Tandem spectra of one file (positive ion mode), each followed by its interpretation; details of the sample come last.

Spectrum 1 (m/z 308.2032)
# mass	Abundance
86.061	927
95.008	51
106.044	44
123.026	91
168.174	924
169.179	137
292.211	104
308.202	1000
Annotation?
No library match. Candidate ion formulas, none certain: C18H30NOS+ (82% of fragment height); C21H26NO+ (57% of fragment height). If right, neutral C18H29NOS, [M+H]+. Under C18H30NOS+: fragments: 168.174 C11H22N+, 123.026 C7H7S+, 86.061 C4H8NO+. RT = 527 s

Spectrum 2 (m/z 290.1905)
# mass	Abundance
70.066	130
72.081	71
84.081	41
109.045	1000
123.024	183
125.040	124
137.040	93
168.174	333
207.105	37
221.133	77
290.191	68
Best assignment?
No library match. No formula scored well. Small ions: 168.174 C11H22N+, 72.081 C4H10N+, 70.066 C4H8N+. RT = 535 s

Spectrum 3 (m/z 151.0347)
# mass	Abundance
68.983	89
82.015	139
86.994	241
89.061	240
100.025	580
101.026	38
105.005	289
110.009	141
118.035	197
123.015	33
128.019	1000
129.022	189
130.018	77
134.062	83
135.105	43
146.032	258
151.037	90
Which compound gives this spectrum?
Probably not a sample metabolite as such: magnesium adduct ion, MgC5H7N2O2+. Estimated probability 0.79. RT = 526 s

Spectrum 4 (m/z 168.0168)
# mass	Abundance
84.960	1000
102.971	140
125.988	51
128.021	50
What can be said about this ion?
Reads as inorganic or metal-containing ion. Estimated probability 0.80. RT = 525 s

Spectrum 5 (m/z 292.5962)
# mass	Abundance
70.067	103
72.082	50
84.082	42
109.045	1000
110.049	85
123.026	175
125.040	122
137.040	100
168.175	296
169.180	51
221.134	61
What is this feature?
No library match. No formula scored well. Small ions: 72.082 C4H10N+, 70.067 C4H8N+. RT = 526 s

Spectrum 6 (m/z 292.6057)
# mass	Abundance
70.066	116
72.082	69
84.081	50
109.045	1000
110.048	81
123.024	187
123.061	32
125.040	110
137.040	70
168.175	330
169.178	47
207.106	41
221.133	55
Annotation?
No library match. No formula scored well. Small ions: 72.082 C4H10N+, 70.066 C4H8N+. RT = 525 s

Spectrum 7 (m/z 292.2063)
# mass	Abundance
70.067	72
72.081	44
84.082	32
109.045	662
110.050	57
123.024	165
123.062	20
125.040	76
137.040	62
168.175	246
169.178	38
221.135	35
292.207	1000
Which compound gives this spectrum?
Tentatively 1-(4-fluorophenyl)-2-pyrrolidin-1-yloctan-1-one, CCCCCCC(C(=O)c1ccc(F)cc1)N1CCCC1 (C18H26FNO, [M+H]+). Estimated probability 0.58. RT = 552 s.
Structure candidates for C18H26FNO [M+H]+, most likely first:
- 0.58 1-(4-fluorophenyl)-2-pyrrolidin-1-yloctan-1-one, CCCCCCC(C(=O)c1ccc(F)cc1)N1CCCC1
- 0.42 other
Peak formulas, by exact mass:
- 70.067 C4H8N+
- 72.081 C4H10N+
- 84.082 C5H10N+
- 109.045 C7H6F+ (loss of C11H21NO)
- 168.175 C11H22N+ (loss of C7H5FO)
- 221.135 C14H18FO+ (loss of C4H9N)
- 292.207 precursor

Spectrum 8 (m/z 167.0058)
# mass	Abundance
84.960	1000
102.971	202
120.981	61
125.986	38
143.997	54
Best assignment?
Reads as inorganic or metal-containing ion. Estimated probability 0.80. RT = 525 s

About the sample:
Study organism: Law enforcement seizures, Powder
Extract: methanol
Material: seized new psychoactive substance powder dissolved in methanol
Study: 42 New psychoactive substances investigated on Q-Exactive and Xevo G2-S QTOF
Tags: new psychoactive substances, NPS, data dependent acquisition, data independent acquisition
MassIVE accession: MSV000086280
